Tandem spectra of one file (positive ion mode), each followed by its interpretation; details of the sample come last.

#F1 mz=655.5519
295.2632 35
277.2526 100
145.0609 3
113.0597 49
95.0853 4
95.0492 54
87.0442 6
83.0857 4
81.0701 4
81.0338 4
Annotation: Ranked ion formulas (unconfirmed): C39H75O7+, score 0.65; C40H71N4O3+, score 0.11. Top candidate: [M+H]+ of C39H74O7. If C39H75O7+: fragment formulas: 295.2632 C19H35O2+, 277.2526 C19H33O+, 113.0597 C6H9O2+, 95.0492 C6H7O+, 87.0442 C4H7O2+, 81.0338 C5H5O+. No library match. Retention time: 950 s.

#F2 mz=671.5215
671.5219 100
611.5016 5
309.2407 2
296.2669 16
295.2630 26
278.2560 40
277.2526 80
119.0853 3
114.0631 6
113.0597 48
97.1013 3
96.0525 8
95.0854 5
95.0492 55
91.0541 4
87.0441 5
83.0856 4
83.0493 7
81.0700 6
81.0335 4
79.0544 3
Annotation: Low-mass fragments fit 113.0597 C6H9O2+, 95.0854 C7H11+, 95.0492 C6H7O+, 87.0441 C4H7O2+, 83.0856 C6H11+, 83.0493 C5H7O+, 81.0700 C6H9+, 81.0335 C5H5O+. No confident formula. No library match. Retention time: 948 s.

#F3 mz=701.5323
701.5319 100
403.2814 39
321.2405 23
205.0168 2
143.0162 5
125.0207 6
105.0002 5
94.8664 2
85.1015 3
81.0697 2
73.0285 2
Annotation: Low-mass fragments fit 85.1015 C6H13+, 73.0285 C3H5O2+. No confident formula. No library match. Retention time: 953 s.

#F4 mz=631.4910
631.4901 100 precursor
481.6754 3
410.6772 3
403.2814 4 C23H40NaO4+
377.2667 21 C21H38NaO4+
375.2508 24 C21H36NaO4+
289.7404 3
158.8964 2
125.0208 6 C4H6NaO3+
86.1131 3
Annotation: Tentative composition C37H68NaO6+. Estimated probability 0.70. Retention time: 1002 s.

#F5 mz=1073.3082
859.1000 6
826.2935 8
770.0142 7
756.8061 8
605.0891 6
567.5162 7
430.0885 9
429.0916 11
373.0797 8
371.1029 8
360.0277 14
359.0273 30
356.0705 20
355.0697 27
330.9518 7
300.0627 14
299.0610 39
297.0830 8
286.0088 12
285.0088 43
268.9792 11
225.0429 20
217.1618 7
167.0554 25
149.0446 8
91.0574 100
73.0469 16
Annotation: Reads as siloxane background ion. Estimated probability 0.95. Retention time: 1004 s.

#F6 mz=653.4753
653.4745 100 precursor
626.1236 4
394.9577 4
375.2513 16 C21H36NaO4+
373.2350 42 C21H34NaO4+
362.9083 4
258.8989 4
125.0208 7 C4H6NaO3+
119.0856 8 C9H11+
118.8682 3
113.0600 5 C6H9O2+
108.9323 4
81.0337 4 C5H5O+
Annotation: Tentative composition C39H66NaO6+. Estimated probability 0.55. Retention time: 939 s.

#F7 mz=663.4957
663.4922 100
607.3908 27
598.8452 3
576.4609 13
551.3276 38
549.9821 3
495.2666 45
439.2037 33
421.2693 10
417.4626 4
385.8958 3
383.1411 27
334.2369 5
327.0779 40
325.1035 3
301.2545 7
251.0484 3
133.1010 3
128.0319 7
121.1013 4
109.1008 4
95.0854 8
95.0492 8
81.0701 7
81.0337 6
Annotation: Low-mass fragments fit 109.1008 C8H13+, 95.0854 C7H11+, 95.0492 C6H7O+, 81.0701 C6H9+, 81.0337 C5H5O+. No confident formula. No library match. Retention time: 921 s.

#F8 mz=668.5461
295.2634 39 C19H35O2+
279.2314 6 C18H31O2+
277.2527 100 C19H33O+
113.0597 44 C6H9O2+
109.1011 3
107.0854 3
95.0856 7 C7H11+
95.0491 58 C6H7O+
91.0542 3
87.0441 6 C4H7O2+
83.0855 4 C6H11+
83.0493 9 C5H7O+
81.0699 6 C6H9+
81.0338 4
Annotation: Ion C39H74NO7+, likely [M+NH4]+ of C39H70O7; structure open. Likely class: Fatty Acyls. Estimated probability 0.87. Retention time: 935 s.
Candidates for C39H70O7 [M+NH4]+, with the chance of each: calamistrin B, CCCCCCCCCCCCC(O)C1CCC(C(CC(O)CCCCCCCCCCCCC2=CC(C)OC2=O)OC(C)=O)O1 0.06; CCCCCCCCCCCCCCC(O)C1CCC(C(CC(O)CCCCCCCCCCC2=CC(C)OC2=O)OC(C)=O)O1 0.04; not listed 0.90

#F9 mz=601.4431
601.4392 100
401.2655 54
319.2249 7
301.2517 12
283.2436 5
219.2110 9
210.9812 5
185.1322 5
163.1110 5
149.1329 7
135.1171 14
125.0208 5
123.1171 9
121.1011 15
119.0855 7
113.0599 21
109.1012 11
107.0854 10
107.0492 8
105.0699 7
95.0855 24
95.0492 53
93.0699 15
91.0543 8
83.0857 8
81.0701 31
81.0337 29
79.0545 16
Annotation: Low-mass fragments fit 149.1329 C11H17+, 119.0855 C9H11+, 113.0599 C6H9O2+, 109.1012 C8H13+, 107.0854 C8H11+, 107.0492 C7H7O+, 105.0699 C8H9+, 95.0855 C7H11+, 95.0492 C6H7O+, 93.0699 C7H9+, 91.0543 C7H7+, 83.0857 C6H11+, 81.0701 C6H9+, 81.0337 C5H5O+, 79.0545 C6H7+. Commonly read as 91.0543 (benzyl or tropylium), though other structures fit. Ranked ion formulas (unconfirmed): C32H61N2O8+, score 0.13. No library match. Retention time: 925 s.

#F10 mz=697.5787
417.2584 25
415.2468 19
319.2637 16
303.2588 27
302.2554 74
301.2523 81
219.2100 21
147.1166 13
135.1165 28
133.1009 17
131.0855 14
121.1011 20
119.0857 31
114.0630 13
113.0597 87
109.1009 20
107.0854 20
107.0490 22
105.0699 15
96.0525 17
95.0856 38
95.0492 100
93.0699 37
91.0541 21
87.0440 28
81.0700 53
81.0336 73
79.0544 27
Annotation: Low-mass fragments fit 147.1166 C11H15+, 131.0855 C10H11+, 119.0857 C9H11+, 113.0597 C6H9O2+, 109.1009 C8H13+, 107.0854 C8H11+, 107.0490 C7H7O+, 105.0699 C8H9+, 95.0856 C7H11+, 95.0492 C6H7O+, 93.0699 C7H9+, 91.0541 C7H7+, 87.0440 C4H7O2+, 81.0700 C6H9+, 81.0336 C5H5O+, 79.0544 C6H7+. Commonly read as 91.0541 (benzyl or tropylium), though other structures fit. Ranked ion formulas (unconfirmed): C45H77O5+, score 0.13. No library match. Retention time: 921 s.

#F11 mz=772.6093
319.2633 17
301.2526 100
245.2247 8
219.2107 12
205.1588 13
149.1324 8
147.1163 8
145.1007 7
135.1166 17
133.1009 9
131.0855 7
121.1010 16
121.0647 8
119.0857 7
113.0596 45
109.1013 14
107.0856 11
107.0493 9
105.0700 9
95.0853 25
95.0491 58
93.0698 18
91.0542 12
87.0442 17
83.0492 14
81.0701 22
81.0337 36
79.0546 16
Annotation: Low-mass fragments fit 149.1324 C11H17+, 147.1163 C11H15+, 145.1007 C11H13+, 131.0855 C10H11+, 121.0647 C8H9O+, 119.0857 C9H11+, 113.0596 C6H9O2+, 109.1013 C8H13+, 107.0856 C8H11+, 107.0493 C7H7O+, 105.0700 C8H9+, 95.0853 C7H11+, 95.0491 C6H7O+, 93.0698 C7H9+, 91.0542 C7H7+, 87.0442 C4H7O2+, 83.0492 C5H7O+, 81.0701 C6H9+, 81.0337 C5H5O+, 79.0546 C6H7+. No confident formula. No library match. Retention time: 932 s.

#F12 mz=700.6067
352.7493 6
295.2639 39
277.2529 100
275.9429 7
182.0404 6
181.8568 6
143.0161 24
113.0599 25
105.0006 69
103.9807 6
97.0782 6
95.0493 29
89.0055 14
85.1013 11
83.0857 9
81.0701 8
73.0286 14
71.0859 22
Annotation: Low-mass fragments fit 113.0599 C6H9O2+, 95.0493 C6H7O+, 85.1013 C6H13+, 83.0857 C6H11+, 81.0701 C6H9+, 73.0286 C3H5O2+, 71.0859 C5H11+. Ranked ion formulas (unconfirmed): C45H82NO2S+, score 0.10. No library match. Retention time: 949 s.

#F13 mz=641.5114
641.5110 100 precursor
406.9593 2
361.2705 11 C21H38NaO3+
359.2557 26 C21H36NaO3+
309.2179 2 C20H30NaO+
254.2562 2
229.1454 2
201.9466 2
146.9044 2
Annotation: Tentative composition C39H70NaO5+. Retention time: 989 s.

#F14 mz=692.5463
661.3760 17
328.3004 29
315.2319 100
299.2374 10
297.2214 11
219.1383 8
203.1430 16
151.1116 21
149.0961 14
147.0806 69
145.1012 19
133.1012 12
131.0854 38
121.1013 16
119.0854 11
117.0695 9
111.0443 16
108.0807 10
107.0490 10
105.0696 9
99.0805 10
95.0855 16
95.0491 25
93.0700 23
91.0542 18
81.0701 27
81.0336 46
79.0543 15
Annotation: Ranked ion formulas (unconfirmed): C41H74NO7+, score 0.87. Top candidate: [M+H]+ of C41H73NO7. If C41H74NO7+: assigned ions: 328.3004 C23H38N+, 315.2319 C21H31O2+, 299.2374 C21H31O+, 297.2214 C21H29O+, 219.1383 C14H19O2+, 203.1430 C14H19O+, 151.1116 C10H15O+, 149.0961 C10H13O+, 147.0806 C10H11O+, 145.1012 C11H13+, 131.0854 C10H11+, 119.0854 C9H11+, 117.0695 C9H9+, 111.0443 C6H7O2+, 108.0807 C7H10N+, 107.0490 C7H7O+, 105.0696 C8H9+, 99.0805 C6H11O+, 95.0855 C7H11+, 95.0491 C6H7O+, 93.0700 C7H9+, 91.0542 C7H7+, 81.0701 C6H9+, 81.0336 C5H5O+, 79.0543 C6H7+. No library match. Retention time: 926 s.

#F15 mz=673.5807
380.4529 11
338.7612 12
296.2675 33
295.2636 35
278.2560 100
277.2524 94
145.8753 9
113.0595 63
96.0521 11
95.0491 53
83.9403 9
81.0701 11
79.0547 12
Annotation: Low-mass fragments fit 113.0595 C6H9O2+, 95.0491 C6H7O+, 81.0701 C6H9+, 79.0547 C6H7+. No confident formula. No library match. Retention time: 950 s.

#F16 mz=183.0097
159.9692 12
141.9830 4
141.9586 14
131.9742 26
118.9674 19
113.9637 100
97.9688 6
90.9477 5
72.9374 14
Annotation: Reads as inorganic or metal-containing ion. Estimated probability 0.80. Retention time: 1011 s.

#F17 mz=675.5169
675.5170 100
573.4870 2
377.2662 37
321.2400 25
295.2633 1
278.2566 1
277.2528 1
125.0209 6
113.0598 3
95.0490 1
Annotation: Low-mass fragments fit 113.0598 C6H9O2+. Ranked ion formulas (unconfirmed): C39H72NaO7+, score 0.49. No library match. Retention time: 948 s.

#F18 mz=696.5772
470.0001 4
321.2784 24 C21H37O2+
303.2679 100 C21H35O+
299.2584 7 C18H35O3+
285.2565 5
264.7361 4
247.2406 5
239.1992 5
225.1861 5
212.0818 4
207.1736 5 C14H23O+
197.2317 5
122.1425 4
121.1013 8
119.0854 5 C9H11+
113.0596 41 C6H9O2+
109.1013 5 C8H13+
107.0488 7 C7H7O+
95.0856 6 C7H11+
95.0491 47 C6H7O+
93.0698 6 C7H9+
91.9027 4
87.0441 9 C4H7O2+
83.0856 8 C6H11+
81.0699 9 C6H9+
81.0337 19 C5H5O+
79.0544 6 C6H7+
71.0858 4 C5H11+
Annotation: Tentative composition C41H78NO7+. Estimated probability 0.53. Retention time: 952 s.

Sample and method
Organisms in the study include: Homo sapiens, Solanum lycopersicum
Instrument: Q Exactive
Material: human fecal extract
Method: C18 chromatography, positive mode, Q Exactive
Group: mixture percent fecal 1_fecal 2_tomato_serum: 100_0_0_0
Extract: 70/30 methanol/water, SPE
Project: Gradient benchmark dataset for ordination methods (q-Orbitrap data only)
